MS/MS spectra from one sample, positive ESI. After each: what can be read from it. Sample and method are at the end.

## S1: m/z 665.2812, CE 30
59.0498 11 C3H7O+
89.0598 15
103.0753 10 C5H11O2+
122.0595 12 C7H8NO+
140.0706 33 C7H10NO2+
174.0553 12 C10H8NO2+
204.0657 30 C11H10NO3+
285.1227 14 C16H17N2O3+
303.1341 37 C16H19N2O4+
313.1193 24 C17H17N2O4+
345.1453 16 C18H21N2O5+
415.1532 12 C26H23O5+
416.1608 21 C24H22N3O4+
474.1654 34 C26H24N3O6+
475.1734 23 C26H25N3O6+•
615.2451 100 C33H35N4O8+
616.2477 15
647.2703 51 C34H39N4O9+
Best ion formula, uncertain: C34H41N4O10+. Eluted at 8.2 min.

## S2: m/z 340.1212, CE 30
59.0497 5 C3H7O+
73.0289 11 C3H5O2+
80.0546 6
84.0446 28 C4H6NO+
86.0601 5 C4H8NO+
89.0598 39 C4H9O2+
102.0549 13 C4H8NO2+
133.0857 18
137.0596 100 C8H9O2+
138.0630 6
144.0479 29 C6H10NOS+
145.0319 15 C6H9O2S+
162.0584 57 C6H12NO2S+
177.1115 8 C8H17O4+
179.0702 27 C10H11O3+
222.1127 19 C12H16NO3+
256.1000 12 C12H18NO3S+
340.1211 39 C16H22NO5S+ (precursor)
Best ion formula, uncertain: C16H22NO5S+. The spectrum may be mixed. Eluted at 8.5 min.

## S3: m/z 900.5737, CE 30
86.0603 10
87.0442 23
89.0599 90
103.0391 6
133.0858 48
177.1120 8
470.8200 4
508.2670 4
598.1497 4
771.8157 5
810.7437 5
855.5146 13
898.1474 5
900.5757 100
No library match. No confident formula. Precursor loses C2H7N to 855.5146. Low-mass fragments fit 103.0391 C4H7O3+, 89.0599 C4H9O2+, 87.0442 C4H7O2+, 86.0603 C4H8NO+. Eluted at 8.3 min.

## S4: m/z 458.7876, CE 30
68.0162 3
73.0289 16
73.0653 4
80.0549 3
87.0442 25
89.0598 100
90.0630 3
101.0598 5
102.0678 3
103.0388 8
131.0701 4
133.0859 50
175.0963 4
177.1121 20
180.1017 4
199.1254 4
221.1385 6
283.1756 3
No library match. No confident formula. Low-mass fragments fit 103.0388 C4H7O3+, 101.0598 C5H9O2+, 89.0598 C4H9O2+, 87.0442 C4H7O2+, 73.0289 C3H5O2+. The spectrum may be mixed. Eluted at 8.2 min.

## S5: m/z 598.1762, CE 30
137.0597 12 C8H9O2+
151.0390 100 C8H7O3+
152.0423 3
179.0702 39 C10H11O3+
563.1392 3
Best ion formula, uncertain: C26H32NO15+. Eluted at 8.2 min.

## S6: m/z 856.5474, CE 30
86.0602 7
87.0441 26 C4H7O2+
89.0598 100 C4H9O2+
90.0629 3
103.0389 8 C4H7O3+
131.0703 6 C6H11O3+
133.0859 59
149.9993 3
175.0963 5 C8H15O4+
177.1121 19 C8H17O4+
181.0170 4
811.4898 17 C36H75O19+
812.5032 5
852.6579 4
856.5512 94 C38H82NO19+ (precursor)
Best ion formula, uncertain: C38H82NO19+. Class: Organooxygen compounds. Eluted at 8.1 min.
Structure candidates for C38H78O19 [M+NH4]+, most likely first: CCC(CO)(COCCOCCOCCOCCOCCOCCOCCOCCO)COCCOCCOCCOCCOCCOCCOCCOCCO (in silico) (0.08); OCCOCCOCCOCCOCCOCCOCCOCCOCCCCOCCOCCOCCOCCOCCOCCOCCOCCOCCO (0.04); not listed (0.88)

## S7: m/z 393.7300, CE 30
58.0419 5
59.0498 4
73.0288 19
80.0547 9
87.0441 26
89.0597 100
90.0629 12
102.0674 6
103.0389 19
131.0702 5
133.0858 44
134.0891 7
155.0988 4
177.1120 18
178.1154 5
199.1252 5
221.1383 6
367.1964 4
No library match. No confident formula. Low-mass fragments fit 103.0389 C4H7O3+, 89.0597 C4H9O2+, 87.0441 C4H7O2+, 73.0288 C3H5O2+. The spectrum may be mixed. Eluted at 7.9 min.

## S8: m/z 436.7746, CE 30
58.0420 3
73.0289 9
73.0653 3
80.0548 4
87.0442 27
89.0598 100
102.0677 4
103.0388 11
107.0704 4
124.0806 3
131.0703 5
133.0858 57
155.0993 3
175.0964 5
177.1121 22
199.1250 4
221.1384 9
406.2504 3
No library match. No confident formula. Low-mass fragments fit 131.0703 C6H11O3+, 103.0388 C4H7O3+, 89.0598 C4H9O2+, 87.0442 C4H7O2+, 73.0289 C3H5O2+. The spectrum may be mixed. Eluted at 8.1 min.

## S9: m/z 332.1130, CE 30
59.0498 3
67.9969 5
89.0598 3
108.0445 3
133.0861 3
136.0394 89 C7H6NO2+
137.0597 100 C8H9O2+
138.0631 2
154.0500 38 C7H8NO3+
179.0703 30 C10H11O3+
314.1028 2
332.1135 4 C17H18NO6+ (precursor)
[M+H]+ of C17H17NO6; a weak lead is COc1ccc(CCC(=O)Nc2cc(O)ccc2C(=O)O)cc1O or something close to it. Class: Benzene and substituted derivatives. Eluted at 8.5 min.

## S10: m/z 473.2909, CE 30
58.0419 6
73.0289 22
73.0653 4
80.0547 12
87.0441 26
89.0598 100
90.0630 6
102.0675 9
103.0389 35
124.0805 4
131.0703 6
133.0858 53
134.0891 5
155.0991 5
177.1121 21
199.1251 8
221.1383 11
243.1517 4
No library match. No confident formula. Low-mass fragments fit 131.0703 C6H11O3+, 103.0389 C4H7O3+, 89.0598 C4H9O2+, 87.0441 C4H7O2+, 73.0289 C3H5O2+. The spectrum may be mixed. Eluted at 8.5 min.

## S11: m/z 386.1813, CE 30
67.9623 100
70.0655 71 C4H8N+
84.0809 14 C5H10N+
86.0965 31 C5H12N+
87.0441 63 C4H7O2+
89.0598 49 C4H9O2+
103.0389 35 C4H7O3+
106.0026 14
131.0715 16
133.0856 25
177.1115 19 C8H17O4+
237.0754 25 C12H13O5+
260.1597 16
Ion formula C18H28NO8+; adduct and structure open. This ion alone may not settle the call. Eluted at 8.1 min.

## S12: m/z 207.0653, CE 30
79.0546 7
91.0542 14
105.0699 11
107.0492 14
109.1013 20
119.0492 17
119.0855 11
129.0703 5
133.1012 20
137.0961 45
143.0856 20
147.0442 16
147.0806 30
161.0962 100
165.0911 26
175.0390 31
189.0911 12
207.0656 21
Ion formula C11H11O4+; adduct and structure open. Some main peaks are unassigned, so the spectrum may be mixed. The spectrum may be mixed. Eluted at 8.0 min.

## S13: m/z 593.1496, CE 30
89.0598 5 C4H9O2+
133.0858 3
137.0597 33 C8H9O2+
171.0650 3
179.0702 29 C10H11O3+
181.0494 100 C9H9O4+
182.0529 4
Best ion formula, uncertain: C27H29O15+. Eluted at 8.1 min.

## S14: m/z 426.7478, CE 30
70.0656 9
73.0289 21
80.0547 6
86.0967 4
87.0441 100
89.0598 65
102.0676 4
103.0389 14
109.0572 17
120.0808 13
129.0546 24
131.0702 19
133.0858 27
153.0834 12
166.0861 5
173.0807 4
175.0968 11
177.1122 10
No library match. No confident formula. Low-mass fragments fit 131.0702 C6H11O3+, 129.0546 C6H9O3+, 120.0808 C8H10N+, 103.0389 C4H7O3+, 89.0598 C4H9O2+, 87.0441 C4H7O2+, 73.0289 C3H5O2+, 70.0656 C4H8N+. The spectrum may be mixed. Eluted at 8.3 min.

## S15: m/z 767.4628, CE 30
59.0498 3
73.0654 3
87.0441 27 C4H7O2+
89.0598 100 C4H9O2+ (*CCOCCO)
103.0389 38 C4H7O3+
107.0704 4 C4H11O3+ (*OCCOCCO)
117.0910 2
130.0863 3
131.0704 7 C6H11O3+
133.0858 58
147.0652 4 C6H11O4+
175.0967 4 C8H15O4+
177.1121 19 C8H17O4+ (*CCOCCOCCOCCO)
191.0911 3
221.1385 6 C10H21O5+ (*CCOCCOCCOCCOCCO)
283.1758 3
751.3931 4
767.4597 5 C34H71O18+ (precursor)
[M+H]+ of C34H70O18, probably HO-PEG17-OH, OCCOCCOCCOCCOCCOCCOCCOCCOCCOCCOCCOCCOCCOCCOCCOCCOCCO. Class: Organooxygen compounds. Eluted at 8.0 min.
Structure candidates for C34H70O18 [M+H]+, most likely first: HO-PEG17-OH, OCCOCCOCCOCCOCCOCCOCCOCCOCCOCCOCCOCCOCCOCCOCCOCCOCCO (0.78); not listed (0.22)

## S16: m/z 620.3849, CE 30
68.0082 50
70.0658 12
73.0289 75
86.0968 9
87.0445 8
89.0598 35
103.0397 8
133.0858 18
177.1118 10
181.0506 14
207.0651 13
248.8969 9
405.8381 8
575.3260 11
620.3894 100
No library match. No confident formula. Precursor loses C2H7N to 575.3260. Low-mass fragments fit 89.0598 C4H9O2+, 87.0445 C4H7O2+, 86.0968 C5H12N+, 73.0289 C3H5O2+. Eluted at 8.0 min.

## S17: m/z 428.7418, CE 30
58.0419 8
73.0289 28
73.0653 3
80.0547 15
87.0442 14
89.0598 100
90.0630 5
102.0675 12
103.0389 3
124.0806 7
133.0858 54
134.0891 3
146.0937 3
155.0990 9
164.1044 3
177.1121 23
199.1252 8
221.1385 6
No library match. No confident formula. Low-mass fragments fit 89.0598 C4H9O2+, 87.0442 C4H7O2+, 73.0289 C3H5O2+. The spectrum may be mixed. Eluted at 8.2 min.

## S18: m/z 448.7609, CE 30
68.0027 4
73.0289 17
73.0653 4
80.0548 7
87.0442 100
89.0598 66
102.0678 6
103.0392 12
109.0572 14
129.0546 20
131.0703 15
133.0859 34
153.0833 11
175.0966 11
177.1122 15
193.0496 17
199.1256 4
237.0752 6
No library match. No confident formula. Low-mass fragments fit 131.0703 C6H11O3+, 129.0546 C6H9O3+, 103.0392 C4H7O3+, 89.0598 C4H9O2+, 87.0442 C4H7O2+, 73.0289 C3H5O2+. The spectrum may be mixed. Eluted at 8.4 min.

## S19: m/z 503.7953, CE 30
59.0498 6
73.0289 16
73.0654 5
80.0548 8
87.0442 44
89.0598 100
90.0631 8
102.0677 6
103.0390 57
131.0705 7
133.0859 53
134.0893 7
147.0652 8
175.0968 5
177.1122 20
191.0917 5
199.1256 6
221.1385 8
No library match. No confident formula. Low-mass fragments fit 147.0652 C6H11O4+, 131.0705 C6H11O3+, 103.0390 C4H7O3+, 89.0598 C4H9O2+, 87.0442 C4H7O2+, 73.0654 C4H9O+, 73.0289 C3H5O2+, 59.0498 C3H7O+. The spectrum may be mixed. Eluted at 8.7 min.

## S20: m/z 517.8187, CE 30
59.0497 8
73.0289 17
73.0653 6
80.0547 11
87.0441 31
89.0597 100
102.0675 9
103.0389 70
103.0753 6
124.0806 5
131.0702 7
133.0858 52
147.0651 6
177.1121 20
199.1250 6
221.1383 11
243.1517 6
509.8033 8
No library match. No confident formula. Low-mass fragments fit 131.0702 C6H11O3+, 103.0753 C5H11O2+, 103.0389 C4H7O3+, 89.0597 C4H9O2+, 87.0441 C4H7O2+, 73.0653 C4H9O+, 73.0289 C3H5O2+, 59.0497 C3H7O+. The spectrum may be mixed. Eluted at 8.8 min.

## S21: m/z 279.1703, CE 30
57.0705 3
86.0966 5 C5H12N+
120.0808 100 C8H10N+
121.0844 3
132.1021 3
149.0235 27 C8H5O3+
279.1711 8 C15H23N2O3+ (precursor)
[M+H]+ of C15H22N2O3; a weak lead is H-Ile-Phe, CCC(C)C(N)C(=O)NC(Cc1ccccc1)C(=O)O or something close to it. Class: Carboxylic acids and derivatives. Eluted at 8.3 min.
Structure candidates for C15H22N2O3 [M+H]+, most likely first: H-Leu-Phe-OH, CC(C)CC(N)C(=O)NC(Cc1ccccc1)C(=O)O (0.12); H-Phe-Leu-OH, CC(C)CC(NC(=O)C(N)Cc1ccccc1)C(=O)O (0.06); H-Ile-Phe, CCC(C)C(N)C(=O)NC(Cc1ccccc1)C(=O)O (0.05); Phenylalanylisoleucine, CCC(C)C(NC(=O)C(N)Cc1ccccc1)C(=O)O (0.03); not listed (0.74)

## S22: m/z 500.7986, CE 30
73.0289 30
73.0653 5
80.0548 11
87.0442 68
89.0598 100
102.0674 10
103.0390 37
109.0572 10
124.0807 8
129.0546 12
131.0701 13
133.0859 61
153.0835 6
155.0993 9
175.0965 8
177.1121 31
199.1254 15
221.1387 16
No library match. No confident formula. Low-mass fragments fit 131.0701 C6H11O3+, 129.0546 C6H9O3+, 103.0390 C4H7O3+, 89.0598 C4H9O2+, 87.0442 C4H7O2+, 73.0289 C3H5O2+. The spectrum may be mixed. Eluted at 8.7 min.

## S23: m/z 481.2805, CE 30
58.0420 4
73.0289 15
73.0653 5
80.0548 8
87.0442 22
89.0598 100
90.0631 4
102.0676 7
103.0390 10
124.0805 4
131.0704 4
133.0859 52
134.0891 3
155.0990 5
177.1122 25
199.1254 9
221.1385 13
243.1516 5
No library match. Tentative formulas, best first: C26H41O8+ 0.64. If right, neutral C26H40O8, [M+H]+. Under C26H41O8+: peaks explained: 221.1385 C10H21O5+, 177.1122 C8H17O4+, 131.0704 C6H11O3+, 103.0390 C4H7O3+, 89.0598 C4H9O2+, 87.0442 C4H7O2+, 73.0653 C4H9O+, 73.0289 C3H5O2+. The spectrum may be mixed. Eluted at 8.5 min.

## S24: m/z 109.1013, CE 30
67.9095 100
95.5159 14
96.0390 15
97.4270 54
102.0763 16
Best ion formula, uncertain: C8H13+. May be an in-source fragment. Some main peaks are unassigned, so the spectrum may be mixed. Eluted at 8.7 min.

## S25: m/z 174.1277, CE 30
52.9277 2
69.9112 2
87.0445 3
88.0215 3
98.9844 2
118.0651 5 C8H8N+
130.0319 2
132.0808 19 C9H10N+
145.0887 4 C10H11N+•
151.9384 4
158.0966 2 C11H12N+
158.8607 1
159.1042 5 C11H13N+•
174.1277 100 C12H16N+ (precursor)
Tentatively 2,2,4-Trimethyl-1,2-dihydroquinoline, CC1=CC(C)(C)Nc2ccccc21 (C12H15N, [M+H]+). Class: Quinolines and derivatives. Eluted at 8.8 min.
Structure candidates for C12H15N [M+H]+, most likely first: 2,2,4-Trimethyl-1,2-dihydroquinoline, CC1=CC(C)(C)Nc2ccccc21 (0.64); not listed (0.36)

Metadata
Instrument: Thermo Scientific Q Exactive Plus
